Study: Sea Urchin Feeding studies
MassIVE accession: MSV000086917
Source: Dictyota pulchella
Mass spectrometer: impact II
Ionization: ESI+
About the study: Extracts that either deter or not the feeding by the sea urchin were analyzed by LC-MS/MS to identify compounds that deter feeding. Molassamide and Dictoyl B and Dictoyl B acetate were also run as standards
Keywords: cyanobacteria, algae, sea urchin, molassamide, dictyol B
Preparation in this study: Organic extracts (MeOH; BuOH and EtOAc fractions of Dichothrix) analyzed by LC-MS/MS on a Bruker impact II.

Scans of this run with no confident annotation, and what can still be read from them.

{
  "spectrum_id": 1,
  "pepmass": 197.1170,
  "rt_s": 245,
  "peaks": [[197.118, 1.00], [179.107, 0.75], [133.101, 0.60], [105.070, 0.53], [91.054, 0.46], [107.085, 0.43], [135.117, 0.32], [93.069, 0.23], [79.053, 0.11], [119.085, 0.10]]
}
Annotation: [M+H]+ of C11H16O3, probably Loliolide, CC1(C)CC(O)CC2(C)OC(=O)C=C12. Confidence 0.85.
Candidates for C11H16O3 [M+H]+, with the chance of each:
Loliolide, CC1(C)CC(O)CC2(C)OC(=O)C=C12 (0.85)
other (0.15)
Peak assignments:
119.085 C9H11+
107.085 C8H11+
105.070 C8H9+
93.069 C7H9+
91.054 C7H7+
79.053 C6H7+

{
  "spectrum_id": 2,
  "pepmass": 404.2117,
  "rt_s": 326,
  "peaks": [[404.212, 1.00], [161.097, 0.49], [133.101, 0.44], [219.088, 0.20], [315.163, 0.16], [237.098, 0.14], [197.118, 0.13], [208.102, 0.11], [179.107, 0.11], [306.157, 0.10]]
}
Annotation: No formula scored well. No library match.

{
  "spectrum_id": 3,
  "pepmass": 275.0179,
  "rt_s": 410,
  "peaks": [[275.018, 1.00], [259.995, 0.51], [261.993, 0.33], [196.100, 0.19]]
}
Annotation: Tentative composition C13H12BrN2+. This scan alone may not settle the call.

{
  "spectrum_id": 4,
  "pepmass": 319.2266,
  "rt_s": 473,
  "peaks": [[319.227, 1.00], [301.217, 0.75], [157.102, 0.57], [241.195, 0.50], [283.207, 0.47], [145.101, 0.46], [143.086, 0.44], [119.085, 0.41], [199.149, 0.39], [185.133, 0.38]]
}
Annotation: Ion formula C20H31O3+; adduct and structure open. Confidence 1.00.
Peak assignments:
319.227 precursor
241.195 C18H25+
143.086 C11H11+
119.085 C9H11+

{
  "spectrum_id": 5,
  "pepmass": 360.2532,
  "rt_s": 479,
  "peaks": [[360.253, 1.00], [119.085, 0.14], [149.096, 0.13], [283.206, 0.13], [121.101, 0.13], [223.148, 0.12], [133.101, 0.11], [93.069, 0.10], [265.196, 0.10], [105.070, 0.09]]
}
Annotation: Likely formula C22H33NO3 ([M+H]+, ion C22H34NO3+). Confidence 0.77.
Peak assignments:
360.253 precursor
283.206 C20H27O+
265.196 C20H25+
149.096 C10H13O+
119.085 C9H11+
105.070 C8H9+
93.069 C7H9+

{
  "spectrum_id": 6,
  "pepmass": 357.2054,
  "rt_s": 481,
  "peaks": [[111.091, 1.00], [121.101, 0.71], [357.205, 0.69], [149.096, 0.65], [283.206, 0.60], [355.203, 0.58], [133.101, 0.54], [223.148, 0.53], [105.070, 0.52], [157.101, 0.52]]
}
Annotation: Tentative composition C22H29O4+. Confidence 0.76.
Peak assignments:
223.148 C17H19+
149.096 C10H13O+
105.070 C8H9+

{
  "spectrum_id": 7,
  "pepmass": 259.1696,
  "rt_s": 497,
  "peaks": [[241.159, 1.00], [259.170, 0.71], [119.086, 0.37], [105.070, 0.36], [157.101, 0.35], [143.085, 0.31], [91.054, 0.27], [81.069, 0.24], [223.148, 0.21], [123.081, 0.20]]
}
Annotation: Ion formula C17H23O2+; adduct and structure open. Confidence 0.99.
Candidates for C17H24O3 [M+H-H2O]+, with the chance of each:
O=C1C(O)CC2C1CCC1C3CCC(O)CC3=CCC21 (0.07)
CC(O)C=CC#CCC1CC1CC=CCCCC(=O)O (0.03)
other (0.90)
Peak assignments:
259.170 precursor
223.148 C17H19+
143.085 C11H11+
123.081 C8H11O+
119.086 C9H11+
105.070 C8H9+
91.054 C7H7+
81.069 C6H9+

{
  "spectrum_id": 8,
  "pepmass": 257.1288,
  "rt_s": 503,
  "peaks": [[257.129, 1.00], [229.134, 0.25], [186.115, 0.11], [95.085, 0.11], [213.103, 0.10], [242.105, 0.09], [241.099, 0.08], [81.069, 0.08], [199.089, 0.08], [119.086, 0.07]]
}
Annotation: Mass differences fit CO to 229.134. By mass alone: 119.086 C9H11+, 95.085 C7H11+, 81.069 C6H9+. No formula scored well. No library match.

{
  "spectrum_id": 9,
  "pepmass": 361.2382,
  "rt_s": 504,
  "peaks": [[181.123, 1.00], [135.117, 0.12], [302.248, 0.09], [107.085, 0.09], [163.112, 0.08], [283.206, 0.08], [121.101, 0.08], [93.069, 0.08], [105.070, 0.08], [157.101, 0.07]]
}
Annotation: Ion formula C22H33O4+; adduct and structure open.

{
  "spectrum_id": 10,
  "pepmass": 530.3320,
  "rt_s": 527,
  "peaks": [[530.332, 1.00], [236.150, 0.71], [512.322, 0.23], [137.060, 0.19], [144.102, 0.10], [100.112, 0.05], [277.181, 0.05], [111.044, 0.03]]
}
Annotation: Tentative composition C27H48NO9+.

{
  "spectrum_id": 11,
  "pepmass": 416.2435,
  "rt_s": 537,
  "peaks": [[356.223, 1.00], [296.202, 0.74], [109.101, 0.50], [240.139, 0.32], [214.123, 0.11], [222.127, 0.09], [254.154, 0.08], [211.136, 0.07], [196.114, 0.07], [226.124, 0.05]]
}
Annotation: Tentative composition C24H34NO5+. Likely class: Prenol lipids. Confidence 0.72.
Peak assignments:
356.223 C22H30NO3+
254.154 C17H20NO+
222.127 C16H16N+
109.101 C8H13+

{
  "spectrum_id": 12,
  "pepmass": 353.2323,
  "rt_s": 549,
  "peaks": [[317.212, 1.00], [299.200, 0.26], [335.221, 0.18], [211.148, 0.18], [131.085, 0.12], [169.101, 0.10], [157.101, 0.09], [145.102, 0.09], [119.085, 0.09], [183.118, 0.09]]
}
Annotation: Likely formula C20H32O5 ([M+H]+, ion C20H33O5+).

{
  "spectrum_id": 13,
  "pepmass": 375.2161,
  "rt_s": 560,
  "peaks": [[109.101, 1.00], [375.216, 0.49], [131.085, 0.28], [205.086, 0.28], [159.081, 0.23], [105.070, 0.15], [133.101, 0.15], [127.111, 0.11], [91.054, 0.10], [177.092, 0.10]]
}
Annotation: By mass alone: 127.111 C8H15O+, 109.101 C8H13+, 105.070 C8H9+, 91.054 C7H7+. No formula scored well. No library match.

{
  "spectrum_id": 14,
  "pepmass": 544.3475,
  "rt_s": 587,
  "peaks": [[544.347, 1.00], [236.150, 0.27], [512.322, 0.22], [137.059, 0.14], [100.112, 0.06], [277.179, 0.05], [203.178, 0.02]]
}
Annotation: Mass differences fit CH4O to 512.322. By mass alone: 100.112 C6H14N+. No formula scored well. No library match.

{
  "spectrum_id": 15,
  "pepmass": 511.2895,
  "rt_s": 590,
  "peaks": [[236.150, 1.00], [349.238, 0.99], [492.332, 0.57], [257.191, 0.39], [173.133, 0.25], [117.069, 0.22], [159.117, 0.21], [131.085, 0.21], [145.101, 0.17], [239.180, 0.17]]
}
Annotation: Mass differences fit C6H10O5 to 349.238. By mass alone: 117.069 C9H9+. No formula scored well. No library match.

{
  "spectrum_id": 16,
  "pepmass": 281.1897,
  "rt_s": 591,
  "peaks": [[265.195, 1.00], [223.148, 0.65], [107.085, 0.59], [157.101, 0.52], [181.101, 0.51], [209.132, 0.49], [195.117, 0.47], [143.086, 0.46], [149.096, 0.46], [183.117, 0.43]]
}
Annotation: Ion formula C20H25O+; adduct and structure open. Confidence 1.00.
Peak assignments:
223.148 C17H19+
209.132 C16H17+
195.117 C15H15+
181.101 C14H13+
149.096 C10H13O+
143.086 C11H11+
107.085 C8H11+

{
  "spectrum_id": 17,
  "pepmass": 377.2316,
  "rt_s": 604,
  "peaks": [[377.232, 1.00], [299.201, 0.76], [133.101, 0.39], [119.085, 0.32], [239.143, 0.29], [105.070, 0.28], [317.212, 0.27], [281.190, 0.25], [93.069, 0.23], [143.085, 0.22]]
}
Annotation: Likely formula C22H32O5 ([M+H]+, ion C22H33O5+). Confidence 0.72.
Candidates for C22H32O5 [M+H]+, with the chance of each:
Guanacastepene E, CC(=O)OC1C(=O)C2C3OCC4=C3C(C)(CCC4O)CCC2(C)C1C(C)C (0.26)
C=C1C(O)CCC2(C)CC(O)C3=C(C)C(=O)CC(C(OC(C)=O)C12)C3(C)C (0.06)
other (0.68)
Peak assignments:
377.232 precursor
299.201 C20H27O2+
281.190 C20H25O+
143.085 C11H11+
119.085 C9H11+
105.070 C8H9+
93.069 C7H9+

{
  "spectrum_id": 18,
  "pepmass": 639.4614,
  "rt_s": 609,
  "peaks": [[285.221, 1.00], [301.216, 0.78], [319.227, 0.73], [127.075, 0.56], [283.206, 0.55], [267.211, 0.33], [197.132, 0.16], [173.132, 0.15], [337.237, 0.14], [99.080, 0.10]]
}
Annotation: Candidate ion formulas, none certain: C40H63O6+, score 0.74. The first would be C40H62O6 as [M+H]+. If C40H63O6+: main product ions: 337.237 C20H33O4+, 319.227 C20H31O3+, 301.216 C20H29O2+, 285.221 C20H29O+, 283.206 C20H27O+, 267.211 C20H27+, 127.075 C7H11O2+, 99.080 C6H11O+. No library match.

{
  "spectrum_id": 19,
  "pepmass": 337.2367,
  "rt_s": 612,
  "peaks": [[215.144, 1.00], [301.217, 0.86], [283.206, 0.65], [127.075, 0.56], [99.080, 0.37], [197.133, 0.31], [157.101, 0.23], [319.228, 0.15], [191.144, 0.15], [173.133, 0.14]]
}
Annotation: Ion formula C20H33O4+; adduct and structure open.

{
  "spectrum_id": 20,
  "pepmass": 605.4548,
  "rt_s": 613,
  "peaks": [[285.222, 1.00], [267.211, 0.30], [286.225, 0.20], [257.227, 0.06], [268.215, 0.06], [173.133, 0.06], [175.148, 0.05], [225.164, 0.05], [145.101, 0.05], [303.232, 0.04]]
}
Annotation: Ion formula C40H61O4+; adduct and structure open.

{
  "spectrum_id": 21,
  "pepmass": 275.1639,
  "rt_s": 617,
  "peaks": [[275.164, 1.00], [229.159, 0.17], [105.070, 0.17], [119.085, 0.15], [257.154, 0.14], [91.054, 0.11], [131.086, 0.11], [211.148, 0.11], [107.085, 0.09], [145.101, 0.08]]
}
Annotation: Ion formula C17H23O3+; adduct and structure open. Confidence 0.99.
Peak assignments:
275.164 precursor
257.154 C17H21O2+
119.085 C9H11+
107.085 C8H11+
105.070 C8H9+
91.054 C7H7+

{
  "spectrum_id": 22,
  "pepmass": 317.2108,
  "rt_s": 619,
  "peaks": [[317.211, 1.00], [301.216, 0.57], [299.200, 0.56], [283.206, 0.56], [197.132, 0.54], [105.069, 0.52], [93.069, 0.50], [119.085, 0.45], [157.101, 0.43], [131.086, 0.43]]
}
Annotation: Ion formula C20H29O3+; adduct and structure open. Confidence 1.00.
Peak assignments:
317.211 precursor
299.200 C20H27O2+
119.085 C9H11+
105.069 C8H9+
93.069 C7H9+

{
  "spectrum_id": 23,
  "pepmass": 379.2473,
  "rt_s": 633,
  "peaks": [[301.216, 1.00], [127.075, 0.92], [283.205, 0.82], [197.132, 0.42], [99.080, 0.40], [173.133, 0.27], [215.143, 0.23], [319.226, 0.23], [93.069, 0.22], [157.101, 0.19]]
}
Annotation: Likely formula C22H34O5 ([M+H]+, ion C22H35O5+). Confidence 0.79.
Peak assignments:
319.226 C20H31O3+
301.216 C20H29O2+
283.205 C20H27O+
215.143 C15H19O+
127.075 C7H11O2+
99.080 C6H11O+
93.069 C7H9+

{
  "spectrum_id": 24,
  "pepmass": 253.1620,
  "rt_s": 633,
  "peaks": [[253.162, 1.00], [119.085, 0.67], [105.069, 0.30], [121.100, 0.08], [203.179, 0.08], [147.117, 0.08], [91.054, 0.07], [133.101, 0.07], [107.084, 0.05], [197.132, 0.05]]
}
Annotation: Tentative composition C15H25OS+. Confidence 0.59.
Peak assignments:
253.162 precursor
203.179 C15H23+
119.085 C9H11+
107.084 C8H11+
105.069 C8H9+
91.054 C7H7+

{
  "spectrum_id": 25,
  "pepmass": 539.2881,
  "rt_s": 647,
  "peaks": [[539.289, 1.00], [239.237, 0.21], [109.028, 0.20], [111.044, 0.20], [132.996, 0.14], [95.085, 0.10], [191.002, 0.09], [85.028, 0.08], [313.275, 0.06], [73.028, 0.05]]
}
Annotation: Ion formula C25H47O10S+; adduct and structure open. This ion alone may not settle the call. Confidence 0.95.
Peak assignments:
539.289 precursor
132.996 C4H5O3S+
111.044 C6H7O2+
109.028 C6H5O2+
95.085 C7H11+
85.028 C4H5O2+
73.028 C3H5O2+

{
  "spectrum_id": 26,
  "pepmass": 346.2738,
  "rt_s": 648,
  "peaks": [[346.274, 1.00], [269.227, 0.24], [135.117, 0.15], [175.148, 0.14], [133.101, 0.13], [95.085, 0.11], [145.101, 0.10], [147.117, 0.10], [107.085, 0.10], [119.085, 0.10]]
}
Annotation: Ion formula C22H36NO2+; adduct and structure open. Confidence 0.99.
Peak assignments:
346.274 precursor
175.148 C13H19+
119.085 C9H11+
107.085 C8H11+
95.085 C7H11+

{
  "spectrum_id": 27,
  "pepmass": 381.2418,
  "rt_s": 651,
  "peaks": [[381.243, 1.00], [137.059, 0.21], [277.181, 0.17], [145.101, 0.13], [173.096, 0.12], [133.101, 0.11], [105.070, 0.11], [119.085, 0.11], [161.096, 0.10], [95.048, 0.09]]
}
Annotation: Tentative composition C25H33O3+. Confidence 0.76.
Peak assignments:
381.243 precursor
173.096 C12H13O+
161.096 C11H13O+
137.059 C8H9O2+
119.085 C9H11+
105.070 C8H9+

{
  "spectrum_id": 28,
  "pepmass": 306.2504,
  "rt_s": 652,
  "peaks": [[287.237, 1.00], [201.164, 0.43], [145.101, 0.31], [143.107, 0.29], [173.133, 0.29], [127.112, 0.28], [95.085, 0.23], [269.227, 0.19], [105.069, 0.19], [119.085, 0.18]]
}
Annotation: By mass alone: 127.112 C8H15O+, 105.069 C8H9+, 95.085 C7H11+. No formula scored well. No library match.

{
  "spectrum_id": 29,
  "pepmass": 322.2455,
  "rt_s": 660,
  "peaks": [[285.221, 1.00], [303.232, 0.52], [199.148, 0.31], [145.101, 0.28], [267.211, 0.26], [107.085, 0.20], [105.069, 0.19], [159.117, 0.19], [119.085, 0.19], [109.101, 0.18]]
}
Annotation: By mass alone: 119.085 C9H11+, 109.101 C8H13+, 107.085 C8H11+, 105.069 C8H9+. No formula scored well. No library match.

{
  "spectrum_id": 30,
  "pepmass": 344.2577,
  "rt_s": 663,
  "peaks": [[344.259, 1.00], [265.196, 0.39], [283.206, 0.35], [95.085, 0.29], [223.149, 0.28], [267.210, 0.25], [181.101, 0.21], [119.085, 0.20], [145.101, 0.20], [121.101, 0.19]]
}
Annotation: Tentative composition C22H34NO2+. Confidence 0.60.
Peak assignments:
344.259 precursor
283.206 C20H27O+
267.210 C20H27+
181.101 C14H13+
119.085 C9H11+
95.085 C7H11+

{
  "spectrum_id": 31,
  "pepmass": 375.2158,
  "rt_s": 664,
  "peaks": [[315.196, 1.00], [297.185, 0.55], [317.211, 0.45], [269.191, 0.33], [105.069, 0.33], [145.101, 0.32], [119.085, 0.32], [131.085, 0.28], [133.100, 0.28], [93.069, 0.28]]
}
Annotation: Ion formula C22H31O5+; adduct and structure open. Confidence 1.00.
Peak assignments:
317.211 C20H29O3+
297.185 C20H25O2+
119.085 C9H11+
105.069 C8H9+
93.069 C7H9+

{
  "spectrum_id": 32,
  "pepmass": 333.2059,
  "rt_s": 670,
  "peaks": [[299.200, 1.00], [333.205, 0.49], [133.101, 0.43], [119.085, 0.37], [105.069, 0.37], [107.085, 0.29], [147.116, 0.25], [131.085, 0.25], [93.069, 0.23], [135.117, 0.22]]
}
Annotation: Ion formula C20H29O4+; adduct and structure open. Confidence 1.00.
Peak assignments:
333.205 precursor
119.085 C9H11+
107.085 C8H11+
105.069 C8H9+

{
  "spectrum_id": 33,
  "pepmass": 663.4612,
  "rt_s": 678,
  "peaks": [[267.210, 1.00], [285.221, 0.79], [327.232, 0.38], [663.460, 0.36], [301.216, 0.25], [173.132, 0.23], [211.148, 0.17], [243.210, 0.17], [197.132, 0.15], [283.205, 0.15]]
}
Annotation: Tentative composition C42H63O6+. Confidence 0.51.
Peak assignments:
663.460 precursor
327.232 C22H31O2+
301.216 C20H29O2+
285.221 C20H29O+
283.205 C20H27O+
267.210 C20H27+
243.210 C18H27+

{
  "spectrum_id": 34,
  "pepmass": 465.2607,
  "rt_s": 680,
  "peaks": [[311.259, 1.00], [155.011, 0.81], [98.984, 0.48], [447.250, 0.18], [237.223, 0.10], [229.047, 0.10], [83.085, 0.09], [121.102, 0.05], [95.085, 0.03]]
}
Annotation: Tentative composition C22H42O8P+. Confidence 0.61.
Peak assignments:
447.250 C22H40O7P+
229.047 C6H14O7P+
155.011 C3H8O5P+
98.984 H4O4P+
83.085 C6H11+
